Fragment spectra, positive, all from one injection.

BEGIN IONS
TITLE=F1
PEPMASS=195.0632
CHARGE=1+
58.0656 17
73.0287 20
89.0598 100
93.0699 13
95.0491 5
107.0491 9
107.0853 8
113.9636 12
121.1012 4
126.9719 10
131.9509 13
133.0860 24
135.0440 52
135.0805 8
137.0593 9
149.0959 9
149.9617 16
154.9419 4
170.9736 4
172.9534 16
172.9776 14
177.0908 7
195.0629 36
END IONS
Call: Tentative composition C8H12NaO4+. A better scan would help confirm this. (p = 0.77). tR 1.3 min.
Annotated peaks: m/z 73.0287 C3H5O2+ (loss of C5H7NaO2); m/z 89.0598 C4H9O2+ (loss of C4H3NaO2); m/z 93.0699 C7H9+ (loss of CH3NaO4); m/z 95.0491 C6H7O+ (loss of C2H5NaO3); m/z 107.0491 C7H7O+ (loss of CH5NaO3); m/z 135.0440 C8H7O2+ (loss of H5NaO2); m/z 137.0593 C8H9O2+ (loss of H3NaO2); m/z 195.0629 precursor

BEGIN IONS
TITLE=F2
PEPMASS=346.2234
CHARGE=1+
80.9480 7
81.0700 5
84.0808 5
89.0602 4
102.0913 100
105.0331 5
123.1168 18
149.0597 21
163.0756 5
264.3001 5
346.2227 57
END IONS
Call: Tentative composition C17H32NO6+. (p = 0.56). tR 1.2 min.
Annotated peaks: m/z 81.0700 C6H9+; m/z 84.0808 C5H10N+; m/z 89.0602 C4H9O2+; m/z 102.0913 C5H12NO+; m/z 105.0331 C7H5O+; m/z 123.1168 C9H15+; m/z 149.0597 C9H9O2+ (loss of C8H23NO4); m/z 163.0756 C10H11O2+ (loss of C7H21NO4); m/z 346.2227 precursor

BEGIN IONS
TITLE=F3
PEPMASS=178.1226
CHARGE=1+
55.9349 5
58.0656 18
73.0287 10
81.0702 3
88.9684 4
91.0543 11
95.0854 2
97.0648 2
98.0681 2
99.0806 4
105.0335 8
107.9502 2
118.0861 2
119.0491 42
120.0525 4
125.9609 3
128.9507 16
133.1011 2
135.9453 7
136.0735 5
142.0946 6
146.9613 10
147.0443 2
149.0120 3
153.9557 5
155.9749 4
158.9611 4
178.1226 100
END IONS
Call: Ion C11H16NO+, likely [M]+ of C11H16NO; structure open. (p = 0.82). tR 1.2 min.
Annotated peaks: m/z 58.0656 C3H8N+ (loss of C8H8O); m/z 81.0702 C6H9+ (loss of C5H7NO); m/z 91.0543 C7H7+ (loss of C4H9NO); m/z 95.0854 C7H11+ (loss of C4H5NO); m/z 97.0648 C6H9O+ (loss of C5H7N); m/z 99.0806 C6H11O+ (loss of C5H5N); m/z 105.0335 C7H5O+ (loss of C4H11N); m/z 119.0491 C8H7O+ (loss of C3H9N); m/z 133.1011 C10H13+ (loss of CH3NO); m/z 178.1226 precursor
Candidates for C11H16NO [M]+, with the chance of each: trimethyl(phenacyl)azanium, C[N+](C)(C)CC(=O)c1ccccc1 (51%); none of these (49%)

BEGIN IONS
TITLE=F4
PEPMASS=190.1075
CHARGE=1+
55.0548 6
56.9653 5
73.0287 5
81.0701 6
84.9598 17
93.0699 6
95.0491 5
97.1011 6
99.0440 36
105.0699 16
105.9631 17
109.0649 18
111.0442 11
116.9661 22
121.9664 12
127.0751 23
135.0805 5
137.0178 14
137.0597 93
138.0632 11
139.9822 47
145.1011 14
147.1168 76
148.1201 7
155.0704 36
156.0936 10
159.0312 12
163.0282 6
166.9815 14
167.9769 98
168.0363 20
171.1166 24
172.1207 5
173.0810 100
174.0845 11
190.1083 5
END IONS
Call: Composition C8H16NO4+; not identified further. A better scan would help confirm this. Much of the strong signal is not assigned to this ion. tR 1.3 min.

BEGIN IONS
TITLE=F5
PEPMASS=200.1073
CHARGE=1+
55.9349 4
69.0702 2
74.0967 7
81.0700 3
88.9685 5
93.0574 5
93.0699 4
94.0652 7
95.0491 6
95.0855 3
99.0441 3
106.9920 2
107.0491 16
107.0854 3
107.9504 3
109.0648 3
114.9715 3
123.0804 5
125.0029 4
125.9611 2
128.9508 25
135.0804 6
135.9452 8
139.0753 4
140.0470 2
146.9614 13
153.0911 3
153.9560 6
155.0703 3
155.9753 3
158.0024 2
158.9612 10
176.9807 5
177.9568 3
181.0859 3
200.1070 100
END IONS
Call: Ion C13H14NO+, likely [M+H]+ of C13H13NO; structure open. tR 1.2 min.

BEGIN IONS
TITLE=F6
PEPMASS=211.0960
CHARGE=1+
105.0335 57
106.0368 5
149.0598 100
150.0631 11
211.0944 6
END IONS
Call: Tentatively 2-(2-Hydroxyethoxy)ethyl benzoate, O=C(OCCOCCO)c1ccccc1 or a related isomer (C11H14O4, [M+H]+). (p = 0.52). tR 1.1 min.
Annotated peaks: m/z 105.0335 C7H5O+ (loss of C4H10O3); m/z 149.0598 C9H9O2+ (loss of C2H6O2); m/z 211.0944 precursor
Candidates for C11H14O4 [M+H]+, with the chance of each: 2-(2-Hydroxyethoxy)ethyl benzoate, O=C(OCCOCCO)c1ccccc1 (44%); none of these (56%)

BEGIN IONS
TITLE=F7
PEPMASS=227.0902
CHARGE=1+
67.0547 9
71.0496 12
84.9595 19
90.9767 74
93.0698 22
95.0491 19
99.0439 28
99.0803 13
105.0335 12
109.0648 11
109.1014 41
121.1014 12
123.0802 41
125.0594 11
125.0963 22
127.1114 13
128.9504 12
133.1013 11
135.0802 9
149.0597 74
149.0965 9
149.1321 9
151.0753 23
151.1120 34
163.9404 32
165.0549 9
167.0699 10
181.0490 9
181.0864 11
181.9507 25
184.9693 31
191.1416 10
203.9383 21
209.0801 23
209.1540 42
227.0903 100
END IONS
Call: Ion C11H15O5+, likely [M+H]+ of C11H14O5; structure open. A better scan would help confirm this. (p = 0.90). tR 1.2 min.
Annotated peaks: m/z 67.0547 C5H7+ (loss of C6H8O5); m/z 71.0496 C4H7O+ (loss of C7H8O4); m/z 93.0698 C7H9+ (loss of C4H6O5); m/z 95.0491 C6H7O+ (loss of C5H8O4); m/z 99.0439 C5H7O2+ (loss of C6H8O3); m/z 99.0803 C6H11O+ (loss of C5H4O4); m/z 105.0335 C7H5O+ (loss of C4H10O4); m/z 109.0648 C7H9O+ (loss of C4H6O4); m/z 109.1014 C8H13+ (loss of C3H2O5); m/z 121.1014 C9H13+ (loss of C2H2O5); m/z 123.0802 C8H11O+ (loss of C3H4O4); m/z 125.0594 C7H9O2+ (loss of C4H6O3); m/z 125.0963 C8H13O+ (loss of C3H2O4); m/z 127.1114 C8H15O+ (loss of C3O4); m/z 135.0802 C9H11O+ (loss of C2H4O4); m/z 149.0597 C9H9O2+ (loss of C2H6O3); m/z 149.0965 C10H13O+ (loss of CH2O4); m/z 151.0753 C9H11O2+ (loss of C2H4O3); m/z 165.0549 C9H9O3+ (loss of C2H6O2); m/z 167.0699 C9H11O3+ (loss of C2H4O2); m/z 181.0490 C9H9O4+ (loss of C2H6O); m/z 181.0864 C10H13O3+ (loss of CH2O2); m/z 209.0801 C11H13O4+ (loss of H2O); m/z 227.0903 precursor

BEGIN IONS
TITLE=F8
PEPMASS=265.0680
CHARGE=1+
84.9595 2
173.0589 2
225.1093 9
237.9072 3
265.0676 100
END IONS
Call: Composition C11H14NaO6+; not identified further. Another ion of the same compound would help confirm this. tR 1.3 min.

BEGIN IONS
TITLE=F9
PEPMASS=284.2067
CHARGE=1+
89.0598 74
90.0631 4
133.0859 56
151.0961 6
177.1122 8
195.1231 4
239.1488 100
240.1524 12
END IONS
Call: [M+NH4]+ of C12H26O6; best candidate, uncertain: 3,6,9,12,15-Pentaoxaheptadecan-1-ol, CCOCCOCCOCCOCCOCCO. (p = 0.55). tR 1.1 min.
Annotated peaks: m/z 89.0598 C4H9O2+ (loss of C8H21NO4); m/z 133.0859 C6H13O3+ (loss of C6H17NO3); m/z 151.0961 C6H15O4+ (loss of C6H15NO2); m/z 195.1231 C8H19O5+ (loss of C4H11NO); m/z 239.1488 C10H23O6+ (loss of C2H7N)
Candidates for C12H26O6 [M+NH4]+, with the chance of each: 3,6,9,12,15-Pentaoxaheptadecan-1-ol, CCOCCOCCOCCOCCOCCO (55%); none of these (45%)

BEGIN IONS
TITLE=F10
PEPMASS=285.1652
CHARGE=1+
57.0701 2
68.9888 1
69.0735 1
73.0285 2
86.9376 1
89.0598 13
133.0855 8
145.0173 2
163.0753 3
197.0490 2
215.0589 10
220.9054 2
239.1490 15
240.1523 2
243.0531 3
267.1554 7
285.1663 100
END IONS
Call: Losses from the precursor: H2O to 267.1554. Fragments with one fitting formula: 89.0598 C4H9O2+, 73.0285 C3H5O2+, 57.0701 C4H9+. Formula: undetermined. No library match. tR 1.2 min.

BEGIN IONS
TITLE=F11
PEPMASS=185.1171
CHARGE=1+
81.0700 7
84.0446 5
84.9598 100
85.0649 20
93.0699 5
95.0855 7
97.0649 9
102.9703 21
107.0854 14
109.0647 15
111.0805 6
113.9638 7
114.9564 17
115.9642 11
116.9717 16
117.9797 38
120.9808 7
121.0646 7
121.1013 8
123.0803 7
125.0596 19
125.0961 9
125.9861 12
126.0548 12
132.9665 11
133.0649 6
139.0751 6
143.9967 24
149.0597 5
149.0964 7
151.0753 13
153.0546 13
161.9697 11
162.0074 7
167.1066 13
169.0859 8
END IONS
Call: Ion C10H17O3+, likely [M+H]+ of C10H16O3; structure open. Much of the strong signal is not assigned to this ion. tR 1.2 min.

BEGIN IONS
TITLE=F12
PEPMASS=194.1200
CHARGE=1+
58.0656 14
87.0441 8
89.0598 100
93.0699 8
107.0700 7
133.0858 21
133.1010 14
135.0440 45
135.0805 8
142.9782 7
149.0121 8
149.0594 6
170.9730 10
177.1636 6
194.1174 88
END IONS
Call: Ion C11H16NO2+, likely [M+H]+ of C11H15NO2; structure open. (p = 0.86). tR 1.2 min.
Annotated peaks: m/z 58.0656 C3H8N+ (loss of C8H8O2); m/z 87.0441 C4H7O2+ (loss of C7H9N); m/z 93.0699 C7H9+ (loss of C4H7NO2); m/z 133.1010 C10H13+ (loss of CH3NO2); m/z 135.0440 C8H7O2+ (loss of C3H9N); m/z 135.0805 C9H11O+ (loss of C2H5NO); m/z 149.0594 C9H9O2+ (loss of C2H7N); m/z 194.1174 precursor

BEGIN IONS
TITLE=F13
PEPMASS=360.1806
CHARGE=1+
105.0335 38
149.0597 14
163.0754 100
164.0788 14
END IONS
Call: [M+NH4]+ of C20H22O5; best candidate, uncertain: Di(propylene glycol) dibenzoate, CC(COCC(C)OC(=O)c1ccccc1)OC(=O)c1ccccc1. Likely class: Benzene and substituted derivatives. (p = 0.62). tR 1.1 min.
Annotated peaks: m/z 105.0335 C7H5O+; m/z 149.0597 C9H9O2+; m/z 163.0754 C10H11O2+ (loss of C10H15NO3)
Candidates for C20H22O5 [M+NH4]+, with the chance of each: Di(propylene glycol) dibenzoate, CC(COCC(C)OC(=O)c1ccccc1)OC(=O)c1ccccc1 (62%); 2-(2-benzoyloxypropoxy)propyl benzoate, CC(COC(=O)c1ccccc1)OCC(C)OC(=O)c1ccccc1 (14%); 2-(1-benzoyloxypropan-2-yloxy)propyl benzoate, CC(COC(=O)c1ccccc1)OC(C)COC(=O)c1ccccc1 (6%); 3-(3-benzoyloxypropoxy)propyl benzoate, O=C(OCCCOCCCOC(=O)c1ccccc1)c1ccccc1 (4%); none of these (14%)

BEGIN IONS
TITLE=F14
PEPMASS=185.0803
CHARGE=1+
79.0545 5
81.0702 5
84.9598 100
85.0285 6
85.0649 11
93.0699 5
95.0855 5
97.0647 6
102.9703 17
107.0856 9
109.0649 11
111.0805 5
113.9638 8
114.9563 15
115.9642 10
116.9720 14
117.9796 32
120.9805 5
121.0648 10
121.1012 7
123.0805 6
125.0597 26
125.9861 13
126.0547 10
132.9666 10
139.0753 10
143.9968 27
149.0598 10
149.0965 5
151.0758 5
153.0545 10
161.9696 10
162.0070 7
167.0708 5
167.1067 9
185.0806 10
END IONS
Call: Ion C9H13O4+, likely [M+H]+ of C9H12O4; structure open. Much of the strong signal is not assigned to this ion. tR 1.1 min.

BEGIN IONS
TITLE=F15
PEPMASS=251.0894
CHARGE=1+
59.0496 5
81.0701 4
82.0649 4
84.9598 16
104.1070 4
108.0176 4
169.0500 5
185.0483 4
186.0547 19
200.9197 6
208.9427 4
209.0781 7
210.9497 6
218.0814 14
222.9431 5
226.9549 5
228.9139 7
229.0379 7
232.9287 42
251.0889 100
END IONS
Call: Tentative composition C11H16NaO5+. A better scan would help confirm this. tR 1.2 min.

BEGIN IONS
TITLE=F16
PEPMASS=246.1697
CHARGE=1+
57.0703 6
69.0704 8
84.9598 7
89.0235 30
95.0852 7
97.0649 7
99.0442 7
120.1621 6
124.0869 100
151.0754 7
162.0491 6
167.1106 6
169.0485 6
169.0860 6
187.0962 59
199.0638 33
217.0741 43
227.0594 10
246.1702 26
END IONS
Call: Ion C12H24NO4+, likely [M]+ of C12H24NO4; structure open. tR 1.1 min.

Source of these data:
Species: Homo sapiens
Instrument: Q Exactive
Material: arm skin swab
Method: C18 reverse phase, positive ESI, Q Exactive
Time: day 5
Extract: ethanol-water (9:1)
Keywords: SEED, untargeted metabolomics, fecal
